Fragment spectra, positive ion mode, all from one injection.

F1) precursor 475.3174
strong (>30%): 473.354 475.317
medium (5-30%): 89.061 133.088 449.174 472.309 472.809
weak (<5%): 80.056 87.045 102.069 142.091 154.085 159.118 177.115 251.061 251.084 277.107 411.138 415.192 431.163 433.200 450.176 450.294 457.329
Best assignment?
Best ion formula, uncertain: C27H43N2O5+. The call may need more than this one scan. RT 7.3 min.

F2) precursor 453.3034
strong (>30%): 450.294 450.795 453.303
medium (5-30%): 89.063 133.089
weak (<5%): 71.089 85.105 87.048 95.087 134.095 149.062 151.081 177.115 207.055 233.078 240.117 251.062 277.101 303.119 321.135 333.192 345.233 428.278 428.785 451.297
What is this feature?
Best ion formula, uncertain: C27H42NaO4+. This ion alone may not settle the call. RT 7.3 min.

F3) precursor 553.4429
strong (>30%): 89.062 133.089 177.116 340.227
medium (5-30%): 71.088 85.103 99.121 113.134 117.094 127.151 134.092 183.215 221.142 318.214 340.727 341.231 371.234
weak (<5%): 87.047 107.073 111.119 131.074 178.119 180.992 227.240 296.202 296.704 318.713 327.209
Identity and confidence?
Best ion formula, uncertain: C28H61N2O8+. This ion alone may not settle the call. Much of the strong signal is not assigned to this ion. RT 7.5 min.

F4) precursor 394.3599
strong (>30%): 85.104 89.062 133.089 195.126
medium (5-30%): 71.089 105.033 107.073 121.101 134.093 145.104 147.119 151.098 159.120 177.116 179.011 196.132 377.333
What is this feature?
Neutral losses: NH3 to 377.333. Fragments with one fitting formula: 89.062 C4H9O2+. Often a marker: 89.062 (polyethylene glycol unit); isomers are possible. RT 7.6 min.

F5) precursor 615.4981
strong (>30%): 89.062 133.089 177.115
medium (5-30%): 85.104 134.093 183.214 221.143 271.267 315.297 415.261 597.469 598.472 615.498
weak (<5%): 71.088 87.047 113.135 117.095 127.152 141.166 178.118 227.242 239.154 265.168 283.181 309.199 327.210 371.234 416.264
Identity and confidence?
Best ion formula, uncertain: C37H68NaO5+. The call may need more than this one scan. Much of the strong signal is not assigned to this ion. RT 7.6 min.

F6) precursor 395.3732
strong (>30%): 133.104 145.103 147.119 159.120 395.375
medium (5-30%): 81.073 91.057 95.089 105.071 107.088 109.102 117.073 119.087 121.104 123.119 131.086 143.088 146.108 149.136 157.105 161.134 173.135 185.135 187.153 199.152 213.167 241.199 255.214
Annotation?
Fragments with one fitting formula: 131.086 C10H11+, 109.102 C8H13+. RT 7.8 min.

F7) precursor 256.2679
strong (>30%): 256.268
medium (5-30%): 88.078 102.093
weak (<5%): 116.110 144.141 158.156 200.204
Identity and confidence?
Neutral losses: C4H8 to 200.204. Fragments with one fitting formula: 158.156 C9H20NO+, 102.093 C5H12NO+. RT 7.8 min.

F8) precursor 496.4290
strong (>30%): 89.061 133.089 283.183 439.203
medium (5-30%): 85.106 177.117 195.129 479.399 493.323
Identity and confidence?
Neutral losses: NH3 to 479.399. Fragments with one fitting formula: 89.061 C4H9O2+. Often a marker: 89.061 (polyethylene glycol unit); isomers are possible. RT 7.9 min.

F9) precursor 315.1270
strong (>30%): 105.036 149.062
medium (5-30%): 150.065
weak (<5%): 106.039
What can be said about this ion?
Best ion formula, uncertain: C18H19O5+. Much of the strong signal is not assigned to this ion. RT 7.9 min.

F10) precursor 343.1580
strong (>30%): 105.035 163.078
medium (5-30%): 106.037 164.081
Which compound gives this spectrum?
The ion is C20H23O5+. This scan alone may not settle the call. Much of the strong signal is not assigned to this ion. RT 8.1 min.

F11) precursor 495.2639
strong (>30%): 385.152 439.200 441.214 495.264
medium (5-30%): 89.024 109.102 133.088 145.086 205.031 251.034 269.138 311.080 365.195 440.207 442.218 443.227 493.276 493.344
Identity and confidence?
Best ion formula, uncertain: C30H40O4P+. This scan alone may not settle the call. Much of the strong signal is not assigned to this ion. RT 8.1 min.

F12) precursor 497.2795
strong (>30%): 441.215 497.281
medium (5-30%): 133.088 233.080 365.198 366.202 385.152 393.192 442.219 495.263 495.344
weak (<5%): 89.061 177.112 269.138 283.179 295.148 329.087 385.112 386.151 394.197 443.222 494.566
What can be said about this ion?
Tentatively bis(2,4-ditert-butylphenyl) hydrogen phosphate, CC(C)(C)c1ccc(OP(=O)(O)Oc2ccc(C(C)(C)C)cc2C(C)(C)C)c(C(C)(C)C)c1 (C28H43O4P, [M+Na]+). Class: Organic phosphoric acids and derivatives. This ion alone may not settle the call. Confidence 0.54. RT 8.1 min.
Peak assignments: 295.148: C16H24O3P+ | 385.152: C20H27NaO4P+ | 441.215: C24H35NaO4P+ | 497.281: C28H43NaO4P+ (precursor)

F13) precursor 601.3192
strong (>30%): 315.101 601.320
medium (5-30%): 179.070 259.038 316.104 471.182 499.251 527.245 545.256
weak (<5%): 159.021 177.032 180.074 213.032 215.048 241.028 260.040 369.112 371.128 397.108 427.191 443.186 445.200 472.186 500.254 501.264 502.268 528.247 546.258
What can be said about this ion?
Best ion formula, uncertain: C28H51NaO10P+. This scan alone may not settle the call. RT 8.3 min.

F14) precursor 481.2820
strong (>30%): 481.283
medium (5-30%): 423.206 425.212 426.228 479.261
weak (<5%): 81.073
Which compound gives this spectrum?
Best ion formula, uncertain: C32H37N2O2+. This scan alone may not settle the call. RT 8.3 min.

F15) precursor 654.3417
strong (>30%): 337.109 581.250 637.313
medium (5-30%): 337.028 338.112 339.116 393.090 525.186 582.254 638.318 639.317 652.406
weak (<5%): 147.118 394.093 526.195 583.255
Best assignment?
Neutral losses: NH3 to 637.313. Formula candidates: C40H48NO7+, score 0.47; C35H48N3O9+, score 0.09. RT 8.3 min.

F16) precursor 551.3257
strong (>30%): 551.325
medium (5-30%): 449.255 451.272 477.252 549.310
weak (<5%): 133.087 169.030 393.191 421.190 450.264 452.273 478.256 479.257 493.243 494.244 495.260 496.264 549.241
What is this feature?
Ion C33H44FN2O4+, likely [M+H]+ of C33H43FN2O4; structure open. This scan alone may not settle the call. Confidence 0.71. RT 8.4 min.
Chance of each structure for C33H43FN2O4 [M+H]+: Cc1nc2c(cc(C3CCC(C)(C)CC3)n2C)c(-c2cc(F)c3c(c2C)CCCO3)c1C(OC(C)(C)C)C(=O)O, p=27% | not listed, p=73%
Peak assignments: 393.191: C25H26FO3+ | 421.190: C25H26FN2O3+ | 477.252: C29H34FN2O3+ | 551.325: C33H44FN2O4+ (precursor)

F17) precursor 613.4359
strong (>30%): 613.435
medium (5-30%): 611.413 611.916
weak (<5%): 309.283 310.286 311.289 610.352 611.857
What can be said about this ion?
Best ion formula, uncertain: C32H62NaO9+. This ion alone may not settle the call. RT 8.5 min.

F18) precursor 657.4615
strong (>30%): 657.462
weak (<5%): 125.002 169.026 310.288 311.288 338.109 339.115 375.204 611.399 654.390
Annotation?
Best ion formula, uncertain: C34H66NaO10+. This scan alone may not settle the call. RT 8.5 min.

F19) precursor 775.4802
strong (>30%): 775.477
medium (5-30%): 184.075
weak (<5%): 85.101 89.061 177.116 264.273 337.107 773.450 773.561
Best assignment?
Fragments with one fitting formula: 89.061 C4H9O2+, 85.101 C6H13+. RT 8.7 min.

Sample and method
Source: Homo sapiens
Instrument: maXis
Preparation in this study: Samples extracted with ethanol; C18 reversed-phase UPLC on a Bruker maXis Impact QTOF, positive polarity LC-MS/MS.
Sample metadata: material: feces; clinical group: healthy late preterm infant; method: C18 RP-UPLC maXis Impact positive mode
